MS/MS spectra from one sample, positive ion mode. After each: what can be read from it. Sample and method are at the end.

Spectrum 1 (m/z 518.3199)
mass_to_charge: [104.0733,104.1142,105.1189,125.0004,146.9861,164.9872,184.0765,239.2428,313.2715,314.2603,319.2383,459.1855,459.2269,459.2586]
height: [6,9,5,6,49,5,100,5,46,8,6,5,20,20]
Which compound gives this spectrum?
The ion is C24H50NNaO7P+. A better scan would help confirm this. Elutes at 350 s.

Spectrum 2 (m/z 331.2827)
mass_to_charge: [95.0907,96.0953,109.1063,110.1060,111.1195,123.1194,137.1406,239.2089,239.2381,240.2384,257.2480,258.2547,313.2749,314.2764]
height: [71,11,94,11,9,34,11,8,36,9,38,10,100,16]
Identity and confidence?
Ion formula probably C19H39O4+. A better scan would help confirm this. Some main peaks are unassigned, so the spectrum may be mixed. Elutes at 425 s.

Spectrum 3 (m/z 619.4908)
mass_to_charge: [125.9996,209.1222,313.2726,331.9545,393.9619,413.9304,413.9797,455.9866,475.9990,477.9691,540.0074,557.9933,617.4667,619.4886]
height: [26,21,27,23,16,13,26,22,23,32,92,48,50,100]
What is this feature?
Ion formula probably C38H67O6+. A better scan would help confirm this. Some main peaks are unassigned, so the spectrum may be mixed. Elutes at 548 s.

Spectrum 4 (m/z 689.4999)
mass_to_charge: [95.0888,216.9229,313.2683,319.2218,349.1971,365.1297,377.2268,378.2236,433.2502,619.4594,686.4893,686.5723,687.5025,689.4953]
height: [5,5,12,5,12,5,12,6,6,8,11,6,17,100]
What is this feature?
Unassigned. Elutes at 541 s.

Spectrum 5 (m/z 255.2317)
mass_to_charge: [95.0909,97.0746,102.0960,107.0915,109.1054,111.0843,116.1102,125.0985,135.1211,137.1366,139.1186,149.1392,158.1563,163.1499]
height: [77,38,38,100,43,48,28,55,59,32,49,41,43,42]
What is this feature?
The ion is C16H31O2+. A better scan would help confirm this. Some main peaks are unassigned, so the spectrum may be mixed. Elutes at 423 s.

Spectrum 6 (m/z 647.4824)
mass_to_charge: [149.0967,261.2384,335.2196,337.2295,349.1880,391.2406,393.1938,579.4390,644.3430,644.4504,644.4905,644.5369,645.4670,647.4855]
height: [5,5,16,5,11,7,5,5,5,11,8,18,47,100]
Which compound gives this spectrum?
Ion formula probably C37H68NaO7+. A better scan would help confirm this. Elutes at 520 s.

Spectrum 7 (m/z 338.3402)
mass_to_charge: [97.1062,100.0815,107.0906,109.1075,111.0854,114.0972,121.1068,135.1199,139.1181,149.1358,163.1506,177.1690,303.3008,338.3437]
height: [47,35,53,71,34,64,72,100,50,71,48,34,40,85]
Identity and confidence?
Ion formula probably C22H44NO+. Some main peaks are unassigned, so the spectrum may be mixed. Elutes at 496 s.

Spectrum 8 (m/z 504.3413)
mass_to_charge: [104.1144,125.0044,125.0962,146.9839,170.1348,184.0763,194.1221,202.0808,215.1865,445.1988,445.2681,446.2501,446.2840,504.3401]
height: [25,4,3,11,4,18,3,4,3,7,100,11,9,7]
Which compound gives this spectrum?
Tentatively the lipid LPC O-16:0 (C24H52NO6P, [M+Na]+). A better scan would help confirm this. Elutes at 363 s.

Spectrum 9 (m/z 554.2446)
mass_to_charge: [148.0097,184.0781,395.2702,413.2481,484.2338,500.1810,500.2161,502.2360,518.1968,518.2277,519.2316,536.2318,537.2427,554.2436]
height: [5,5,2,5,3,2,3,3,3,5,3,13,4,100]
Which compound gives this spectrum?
Ion formula probably C29H36N3O8+. A better scan would help confirm this. Elutes at 261 s.

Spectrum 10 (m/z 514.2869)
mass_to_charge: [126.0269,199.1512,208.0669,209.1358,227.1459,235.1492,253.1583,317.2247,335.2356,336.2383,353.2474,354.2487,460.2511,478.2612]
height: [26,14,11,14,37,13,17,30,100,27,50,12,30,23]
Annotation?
Tentatively 7-oxo-taurodeoxycholate, CC(CCC(=O)NCCS(=O)(=O)O)C1CCC2C3C(=O)CC4CC(O)CCC4(C)C3CC(O)C12C (C26H43NO7S, [M+H]+). Elutes at 241 s.
Possible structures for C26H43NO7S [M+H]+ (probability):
  7-oxo-taurodeoxycholate, CC(CCC(=O)NCCS(=O)(=O)O)C1CCC2C3C(=O)CC4CC(O)CCC4(C)C3CC(O)C12C, p=69%
  something else, p=31%

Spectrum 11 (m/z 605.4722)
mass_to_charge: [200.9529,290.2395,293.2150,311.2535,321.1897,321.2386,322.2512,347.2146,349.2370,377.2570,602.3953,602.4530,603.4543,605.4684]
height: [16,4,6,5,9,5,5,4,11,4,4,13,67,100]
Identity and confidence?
Ion formula probably C35H66NaO6+. A better scan would help confirm this. Elutes at 526 s.

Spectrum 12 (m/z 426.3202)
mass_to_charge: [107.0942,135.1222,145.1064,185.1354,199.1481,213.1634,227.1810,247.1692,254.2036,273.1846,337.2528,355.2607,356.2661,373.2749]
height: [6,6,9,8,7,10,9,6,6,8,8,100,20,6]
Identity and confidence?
[M+NH4]+ of C24H40O5; a weak lead is cholic acid, CC(CCC(=O)O)C1CCC2C3C(O)CC4CC(O)CCC4(C)C3CC(O)C12C or something close to it. Likely class: Steroids and steroid derivatives. A better scan would help confirm this. Elutes at 299 s.
Possible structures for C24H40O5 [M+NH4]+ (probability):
  Muricholic acid, CC(CCC(=O)O)C1CCC2C3C(O)C(O)C4CC(O)CCC4(C)C3CCC12C, p=25%
  cholic acid, CC(CCC(=O)O)C1CCC2C3C(O)CC4CC(O)CCC4(C)C3CC(O)C12C, p=12%
  CC(CCC(=O)O)C1CC(O)C2C3CCC4CC(O)CCC4(C)C3C(O)CC12C, p=4%
  something else, p=59%

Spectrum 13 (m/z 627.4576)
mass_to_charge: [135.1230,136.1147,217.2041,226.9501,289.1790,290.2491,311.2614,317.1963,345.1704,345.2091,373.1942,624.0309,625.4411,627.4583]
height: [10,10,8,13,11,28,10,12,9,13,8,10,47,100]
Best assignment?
Ion formula probably C39H63O6+. A better scan would help confirm this. Elutes at 529 s.

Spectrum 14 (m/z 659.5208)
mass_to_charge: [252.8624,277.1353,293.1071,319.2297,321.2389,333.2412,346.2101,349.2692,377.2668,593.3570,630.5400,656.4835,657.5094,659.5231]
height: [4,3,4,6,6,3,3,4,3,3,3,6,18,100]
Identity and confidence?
The ion is C39H72NaO6+. A better scan would help confirm this. Elutes at 549 s.

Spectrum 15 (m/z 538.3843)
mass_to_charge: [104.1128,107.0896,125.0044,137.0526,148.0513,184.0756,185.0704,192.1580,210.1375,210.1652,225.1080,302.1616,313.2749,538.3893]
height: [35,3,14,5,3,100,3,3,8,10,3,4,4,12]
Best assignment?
Tentatively the lipid LPC 19:0 (C27H56NO7P, [M+H]+). A better scan would help confirm this. Elutes at 370 s.

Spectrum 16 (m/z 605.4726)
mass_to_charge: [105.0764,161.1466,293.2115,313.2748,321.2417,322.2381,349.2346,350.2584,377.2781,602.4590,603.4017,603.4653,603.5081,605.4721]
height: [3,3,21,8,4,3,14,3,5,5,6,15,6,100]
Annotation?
Ion formula probably C37H65O6+. A better scan would help confirm this. Elutes at 552 s.

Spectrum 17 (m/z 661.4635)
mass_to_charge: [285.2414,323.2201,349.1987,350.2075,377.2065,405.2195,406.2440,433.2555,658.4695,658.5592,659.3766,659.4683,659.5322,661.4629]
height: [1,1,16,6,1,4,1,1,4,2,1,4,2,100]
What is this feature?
Fragments: 433.2555 C23H38NaO6+, 405.2195 C21H34NaO6+, 285.2414 C17H33O3+. Ion formula probably C37H66NaO8+. Elutes at 522 s.

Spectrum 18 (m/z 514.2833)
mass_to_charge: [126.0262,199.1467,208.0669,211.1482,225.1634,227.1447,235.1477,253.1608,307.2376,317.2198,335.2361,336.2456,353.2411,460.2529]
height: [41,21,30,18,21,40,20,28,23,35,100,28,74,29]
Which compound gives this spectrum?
[M+H]+ of C26H43NO7S; a weak lead is 7-oxo-taurodeoxycholate, CC(CCC(=O)NCCS(=O)(=O)O)C1CCC2C3C(=O)CC4CC(O)CCC4(C)C3CC(O)C12C or something close to it. Elutes at 243 s.
Possible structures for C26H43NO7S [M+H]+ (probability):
  7-oxo-taurodeoxycholate, CC(CCC(=O)NCCS(=O)(=O)O)C1CCC2C3C(=O)CC4CC(O)CCC4(C)C3CC(O)C12C, p=25%
  CC(CCC(=O)NCCS(=O)(=O)O)C1CCC23C4C(CC(O)C12C)C1(C)CCC(O)CC1CC43O, p=7%
  CC(CCC(=O)NCCS(=O)(=O)O)C1CCC2C3C(=O)C(O)C4CC(O)CCC4(C)C3CCC12C (in silico), p=3%
  something else, p=65%

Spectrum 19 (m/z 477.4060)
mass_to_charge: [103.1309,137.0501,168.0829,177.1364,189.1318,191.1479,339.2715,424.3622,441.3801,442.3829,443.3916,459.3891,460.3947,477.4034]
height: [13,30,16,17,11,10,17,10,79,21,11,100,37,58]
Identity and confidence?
Assigned ions: 459.3891 C29H51N2O2+, 441.3801 C29H49N2O+. Ion formula probably C29H53N2O3+. Elutes at 269 s.

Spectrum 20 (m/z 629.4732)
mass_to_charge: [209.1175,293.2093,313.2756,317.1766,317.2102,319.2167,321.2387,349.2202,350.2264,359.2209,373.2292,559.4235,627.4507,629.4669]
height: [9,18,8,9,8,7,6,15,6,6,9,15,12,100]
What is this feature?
Ion formula probably C37H66NaO6+. Elutes at 546 s.

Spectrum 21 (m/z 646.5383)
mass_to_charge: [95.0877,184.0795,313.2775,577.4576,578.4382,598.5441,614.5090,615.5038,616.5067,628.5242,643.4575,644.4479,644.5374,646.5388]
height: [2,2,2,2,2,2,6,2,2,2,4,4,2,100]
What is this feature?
Ion formula probably C40H72NO5+. A better scan would help confirm this. Elutes at 508 s.

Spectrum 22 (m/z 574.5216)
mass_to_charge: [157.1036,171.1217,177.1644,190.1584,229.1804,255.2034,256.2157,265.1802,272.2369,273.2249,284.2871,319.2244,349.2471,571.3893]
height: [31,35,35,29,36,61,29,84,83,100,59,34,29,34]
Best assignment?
Ion formula probably C37H68NO3+. A better scan would help confirm this. Elutes at 511 s.

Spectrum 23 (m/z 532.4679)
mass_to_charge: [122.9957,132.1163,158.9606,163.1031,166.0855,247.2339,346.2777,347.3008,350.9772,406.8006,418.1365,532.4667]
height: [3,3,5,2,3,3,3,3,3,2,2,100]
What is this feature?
Ion formula probably C34H62NO3+. A better scan would help confirm this. Elutes at 535 s.

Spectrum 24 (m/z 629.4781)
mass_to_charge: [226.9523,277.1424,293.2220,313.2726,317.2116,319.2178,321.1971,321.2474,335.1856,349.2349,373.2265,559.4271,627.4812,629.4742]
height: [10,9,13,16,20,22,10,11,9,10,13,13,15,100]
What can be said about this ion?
Ion formula probably C37H66NaO6+. A better scan would help confirm this. Elutes at 548 s.

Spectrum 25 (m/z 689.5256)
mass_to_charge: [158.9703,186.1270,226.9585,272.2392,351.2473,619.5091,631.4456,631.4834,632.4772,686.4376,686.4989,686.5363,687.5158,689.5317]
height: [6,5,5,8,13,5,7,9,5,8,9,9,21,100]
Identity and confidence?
Ion formula probably C40H74NaO7+. A better scan would help confirm this. Elutes at 554 s.

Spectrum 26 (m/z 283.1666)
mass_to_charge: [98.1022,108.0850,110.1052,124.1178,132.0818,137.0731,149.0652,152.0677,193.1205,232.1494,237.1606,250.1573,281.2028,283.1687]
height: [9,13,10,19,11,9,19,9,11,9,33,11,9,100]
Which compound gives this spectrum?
Mass differences fit CH2O2 to 237.1606. Elutes at 170 s.

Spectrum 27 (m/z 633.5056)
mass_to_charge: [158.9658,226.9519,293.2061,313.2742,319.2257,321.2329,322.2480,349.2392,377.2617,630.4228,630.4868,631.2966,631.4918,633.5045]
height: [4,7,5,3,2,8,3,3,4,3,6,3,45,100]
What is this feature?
Ion formula probably C39H69O6+. A better scan would help confirm this. Elutes at 547 s.

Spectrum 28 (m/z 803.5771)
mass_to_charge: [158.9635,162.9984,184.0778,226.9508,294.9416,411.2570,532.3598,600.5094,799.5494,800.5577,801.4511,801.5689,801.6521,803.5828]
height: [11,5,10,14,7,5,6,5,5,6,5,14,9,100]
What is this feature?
The ion is C49H80NaO7+. This ion alone may not settle the call. Elutes at 539 s.

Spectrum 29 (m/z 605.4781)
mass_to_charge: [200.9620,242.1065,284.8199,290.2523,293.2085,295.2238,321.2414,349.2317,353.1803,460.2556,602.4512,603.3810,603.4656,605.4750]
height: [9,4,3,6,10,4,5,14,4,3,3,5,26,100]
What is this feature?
Ion formula probably C37H65O6+. A better scan would help confirm this. Elutes at 546 s.

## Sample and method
Source given for the study: animalia
Acquired on: maXis
Preparation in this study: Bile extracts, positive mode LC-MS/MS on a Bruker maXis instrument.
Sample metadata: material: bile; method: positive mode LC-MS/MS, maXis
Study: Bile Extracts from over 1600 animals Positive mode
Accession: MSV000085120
